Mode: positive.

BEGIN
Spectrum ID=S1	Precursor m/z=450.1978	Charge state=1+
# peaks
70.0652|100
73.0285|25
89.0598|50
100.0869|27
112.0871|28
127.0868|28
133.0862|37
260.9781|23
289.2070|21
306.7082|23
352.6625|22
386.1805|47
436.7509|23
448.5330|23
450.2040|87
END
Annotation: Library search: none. No formula scored well. Losses from the precursor: CH2O2 + H2O to 386.1805. Low-mass fragments fit 127.0868 C6H11N2O+, 112.0871 C5H10N3+, 100.0869 C4H10N3+, 89.0598 C4H9O2+, 73.0285 C3H5O2+, 70.0652 C4H8N+. Retention time: 1.7 min. Collision energy 35.

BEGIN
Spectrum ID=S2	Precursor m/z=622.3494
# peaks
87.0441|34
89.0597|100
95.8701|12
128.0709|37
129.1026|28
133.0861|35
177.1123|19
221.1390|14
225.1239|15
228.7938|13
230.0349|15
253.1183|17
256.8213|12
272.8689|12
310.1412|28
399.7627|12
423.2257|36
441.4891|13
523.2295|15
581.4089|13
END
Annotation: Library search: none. Ranked ion formulas (unconfirmed): C35H48N3O7+ (score 0.10, explains 73%). Low-mass fragments fit 129.1026 C6H13N2O+, 128.0709 C6H10NO2+, 89.0597 C4H9O2+, 87.0441 C4H7O2+. Retention time: 1.7 min. Collision energy 35.

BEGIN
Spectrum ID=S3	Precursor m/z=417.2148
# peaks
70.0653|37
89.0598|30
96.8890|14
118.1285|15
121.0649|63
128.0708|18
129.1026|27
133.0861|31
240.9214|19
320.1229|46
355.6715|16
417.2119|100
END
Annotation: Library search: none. Ranked ion formulas (unconfirmed): C21H29N4O5+ (score 0.09, explains 72%). Low-mass fragments fit 129.1026 C6H13N2O+, 128.0708 C6H10NO2+, 121.0649 C8H9O+, 89.0598 C4H9O2+, 70.0653 C4H8N+. The spectrum may be mixed. Retention time: 1.7 min. Collision energy 35.

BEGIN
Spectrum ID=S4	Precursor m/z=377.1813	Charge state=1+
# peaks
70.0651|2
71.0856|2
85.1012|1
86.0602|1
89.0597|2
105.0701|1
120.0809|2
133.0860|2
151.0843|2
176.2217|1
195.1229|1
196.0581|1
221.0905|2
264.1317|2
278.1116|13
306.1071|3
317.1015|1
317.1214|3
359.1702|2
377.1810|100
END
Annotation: Tentative composition C16H26N4NaO5+. (p = 0.75). Retention time: 1.7 min. Collision energy 35.
Peaks:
  m/z 70.0651 C4H8N+
  m/z 71.0856 C5H11+
  m/z 85.1012 C6H13+
  m/z 86.0602 C4H8NO+
  m/z 89.0597 C4H9O2+
  m/z 105.0701 C8H9+
  m/z 120.0809 C8H10N+
  m/z 151.0843 C6H12N2NaO+
  m/z 195.1229 C8H19O5+
  m/z 196.0581 C7H11NNaO4+
  m/z 221.0905 C9H14N2NaO3+
  m/z 264.1317 C11H19N3NaO3+
  m/z 278.1116 C11H17N3NaO4+
  m/z 306.1071 C12H17N3NaO5+
  m/z 317.1214 C13H18N4NaO4+
  m/z 359.1702 C16H24N4NaO4+
  m/z 377.1810 C16H26N4NaO5+ (precursor)

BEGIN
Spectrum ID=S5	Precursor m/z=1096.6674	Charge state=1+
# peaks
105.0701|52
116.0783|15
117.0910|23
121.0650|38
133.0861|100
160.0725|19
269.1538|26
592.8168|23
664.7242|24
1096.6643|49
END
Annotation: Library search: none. No formula scored well. Low-mass fragments fit 121.0650 C8H9O+, 117.0910 C6H13O2+, 105.0701 C8H9+. Retention time: 1.7 min. Collision energy 35.

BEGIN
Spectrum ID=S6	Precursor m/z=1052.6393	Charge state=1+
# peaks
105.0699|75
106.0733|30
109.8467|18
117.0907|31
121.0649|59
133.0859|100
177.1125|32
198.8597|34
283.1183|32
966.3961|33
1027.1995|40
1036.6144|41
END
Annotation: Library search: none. No formula scored well. Low-mass fragments fit 121.0649 C8H9O+, 105.0699 C8H9+. Retention time: 1.7 min. Collision energy 35.

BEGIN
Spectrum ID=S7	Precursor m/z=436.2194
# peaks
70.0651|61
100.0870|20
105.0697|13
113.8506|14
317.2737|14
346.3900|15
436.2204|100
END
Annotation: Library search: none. No formula scored well. Low-mass fragments fit 105.0697 C8H9+, 100.0870 C4H10N3+, 70.0651 C4H8N+. Retention time: 1.7 min. Collision energy 35.

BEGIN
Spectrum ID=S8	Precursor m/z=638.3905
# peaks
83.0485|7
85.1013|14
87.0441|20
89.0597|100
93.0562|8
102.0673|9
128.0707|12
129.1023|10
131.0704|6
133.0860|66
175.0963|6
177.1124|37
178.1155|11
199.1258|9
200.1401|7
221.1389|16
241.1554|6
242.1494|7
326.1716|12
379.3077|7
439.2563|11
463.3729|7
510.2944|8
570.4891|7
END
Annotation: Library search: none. No formula scored well. Low-mass fragments fit 131.0704 C6H11O3+, 129.1023 C6H13N2O+, 128.0707 C6H10NO2+, 89.0597 C4H9O2+, 87.0441 C4H7O2+, 85.1013 C6H13+. Retention time: 1.7 min. Collision energy 35.

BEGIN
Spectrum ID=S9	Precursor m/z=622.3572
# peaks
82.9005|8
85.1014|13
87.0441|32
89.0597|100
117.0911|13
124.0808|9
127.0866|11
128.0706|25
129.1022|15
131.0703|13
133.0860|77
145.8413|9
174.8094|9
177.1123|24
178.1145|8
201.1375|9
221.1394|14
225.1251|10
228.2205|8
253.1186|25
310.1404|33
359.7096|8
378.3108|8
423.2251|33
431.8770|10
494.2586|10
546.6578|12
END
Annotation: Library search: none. No formula scored well. Low-mass fragments fit 131.0703 C6H11O3+, 129.1022 C6H13N2O+, 128.0706 C6H10NO2+, 127.0866 C6H11N2O+, 117.0911 C6H13O2+, 89.0597 C4H9O2+, 87.0441 C4H7O2+, 85.1014 C6H13+. Retention time: 1.7 min. Collision energy 35.

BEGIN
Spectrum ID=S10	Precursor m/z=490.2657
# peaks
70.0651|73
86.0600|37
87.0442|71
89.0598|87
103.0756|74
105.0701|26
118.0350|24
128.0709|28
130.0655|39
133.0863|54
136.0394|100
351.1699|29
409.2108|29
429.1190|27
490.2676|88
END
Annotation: Tentative composition C24H36N5O6+. A better scan would help confirm this. (p = 0.70). Retention time: 1.8 min. Collision energy 35.
Peaks:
  m/z 70.0651 C4H8N+
  m/z 86.0600 C4H8NO+
  m/z 87.0442 C4H7O2+
  m/z 103.0756 C5H11O2+
  m/z 105.0701 C8H9+
  m/z 128.0709 C6H10NO2+
  m/z 130.0655 C9H8N+
  m/z 136.0394 C7H6NO2+
  m/z 351.1699 C21H23N2O3+
  m/z 490.2676 C24H36N5O6+ (precursor)

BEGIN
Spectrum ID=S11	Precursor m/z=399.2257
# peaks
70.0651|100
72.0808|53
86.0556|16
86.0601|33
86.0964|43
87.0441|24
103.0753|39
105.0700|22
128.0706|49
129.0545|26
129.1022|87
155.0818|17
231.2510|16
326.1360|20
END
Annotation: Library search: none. No formula scored well. Low-mass fragments fit 155.0818 C7H11N2O2+, 129.1022 C6H13N2O+, 129.0545 C6H9O3+, 128.0706 C6H10NO2+, 105.0700 C8H9+, 103.0753 C5H11O2+, 87.0441 C4H7O2+, 86.0964 C5H12N+, 86.0601 C4H8NO+, 72.0808 C4H10N+, 70.0651 C4H8N+. Retention time: 1.8 min. Collision energy 35.

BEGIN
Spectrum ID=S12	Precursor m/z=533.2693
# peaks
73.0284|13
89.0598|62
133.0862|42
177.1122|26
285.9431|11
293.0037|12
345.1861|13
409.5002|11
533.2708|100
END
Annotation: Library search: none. No formula scored well. Low-mass fragments fit 89.0598 C4H9O2+, 73.0284 C3H5O2+. The spectrum may be mixed. Retention time: 1.8 min. Collision energy 35.

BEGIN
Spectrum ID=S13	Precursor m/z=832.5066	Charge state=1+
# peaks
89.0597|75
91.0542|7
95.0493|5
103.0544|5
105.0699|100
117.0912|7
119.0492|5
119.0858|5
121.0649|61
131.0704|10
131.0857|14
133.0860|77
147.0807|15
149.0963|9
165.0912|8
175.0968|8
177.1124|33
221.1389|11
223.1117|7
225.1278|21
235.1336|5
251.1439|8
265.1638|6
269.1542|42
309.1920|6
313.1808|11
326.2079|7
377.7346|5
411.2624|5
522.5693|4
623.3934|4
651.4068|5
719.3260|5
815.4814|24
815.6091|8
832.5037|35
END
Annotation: Likely formula C42H70O15 ([M+NH4]+, ion C42H74NO15+). (p = 0.82). Retention time: 1.8 min. Collision energy 35.
Peaks:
  m/z 89.0597 C4H9O2+
  m/z 91.0542 C7H7+
  m/z 95.0493 C6H7O+
  m/z 103.0544 C8H7+
  m/z 105.0699 C8H9+
  m/z 117.0912 C6H13O2+
  m/z 119.0492 C8H7O+
  m/z 119.0858 C9H11+
  m/z 121.0649 C8H9O+
  m/z 131.0704 C6H11O3+
  m/z 131.0857 C10H11+
  m/z 147.0807 C10H11O+
  m/z 149.0963 C10H13O+
  m/z 165.0912 C10H13O2+
  m/z 175.0968 C8H15O4+
  m/z 221.1389 C10H21O5+
  m/z 223.1117 C16H15O+
  m/z 225.1278 C16H17O+
  m/z 235.1336 C14H19O3+
  m/z 251.1439 C18H19O+
  m/z 265.1638 C12H25O6+
  m/z 269.1542 C18H21O2+
  m/z 309.1920 C14H29O7+
  m/z 313.1808 C20H25O3+
  m/z 815.4814 C42H71O15+
  m/z 832.5037 C42H74NO15+ (precursor)

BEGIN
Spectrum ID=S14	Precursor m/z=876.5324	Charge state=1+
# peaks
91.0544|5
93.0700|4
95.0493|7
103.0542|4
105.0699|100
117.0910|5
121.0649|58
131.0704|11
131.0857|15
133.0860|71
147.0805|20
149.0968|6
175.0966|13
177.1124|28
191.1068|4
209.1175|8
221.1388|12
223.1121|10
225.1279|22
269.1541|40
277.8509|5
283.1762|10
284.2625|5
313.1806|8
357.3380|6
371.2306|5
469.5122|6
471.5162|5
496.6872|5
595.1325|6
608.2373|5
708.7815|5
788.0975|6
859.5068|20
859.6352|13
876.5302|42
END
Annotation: Tentative composition C44H78NO16+. (p = 0.71). Retention time: 1.8 min. Collision energy 35.
Peaks:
  m/z 91.0544 C7H7+
  m/z 93.0700 C7H9+
  m/z 95.0493 C6H7O+
  m/z 103.0542 C8H7+
  m/z 105.0699 C8H9+
  m/z 117.0910 C6H13O2+
  m/z 121.0649 C8H9O+
  m/z 131.0704 C6H11O3+
  m/z 131.0857 C10H11+
  m/z 147.0805 C10H11O+
  m/z 149.0968 C10H13O+
  m/z 175.0966 C8H15O4+
  m/z 191.1068 C12H15O2+
  m/z 209.1175 C12H17O3+
  m/z 221.1388 C10H21O5+
  m/z 223.1121 C16H15O+
  m/z 225.1279 C16H17O+
  m/z 269.1541 C18H21O2+
  m/z 283.1762 C12H27O7+
  m/z 313.1806 C20H25O3+
  m/z 357.3380 C22H45O3+
  m/z 859.5068 C44H75O16+
  m/z 876.5302 C44H78NO16+ (precursor)
Ranked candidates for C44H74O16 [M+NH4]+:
  OCCOCCOCCOCCOCCOCCOCCOCCOCCOCCOCCOCCOCCOCCOCCOc1ccc(CCc2ccccc2)cc1 (in silico) (6%)
  CC(c1ccccc1)c1ccc(OCCOCCOCCOCCOCCOCCOCCOCCOCCOCCOCCOCCOCCOCCOCCO)cc1 (in silico) (4%)
  none of these (90%)

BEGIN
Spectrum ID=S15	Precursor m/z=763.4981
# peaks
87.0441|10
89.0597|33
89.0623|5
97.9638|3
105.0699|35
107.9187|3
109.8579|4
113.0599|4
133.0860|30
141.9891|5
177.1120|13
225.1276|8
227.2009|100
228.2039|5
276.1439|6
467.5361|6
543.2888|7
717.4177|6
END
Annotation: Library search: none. No formula scored well. Low-mass fragments fit 105.0699 C8H9+, 89.0597 C4H9O2+, 87.0441 C4H7O2+. Retention time: 1.8 min. Collision energy 35.

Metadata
Instrument: Obitrap ID-X Tribrid
Method: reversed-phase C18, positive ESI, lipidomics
Run type: pooled QC
Sample metadata: material: Bone
Study: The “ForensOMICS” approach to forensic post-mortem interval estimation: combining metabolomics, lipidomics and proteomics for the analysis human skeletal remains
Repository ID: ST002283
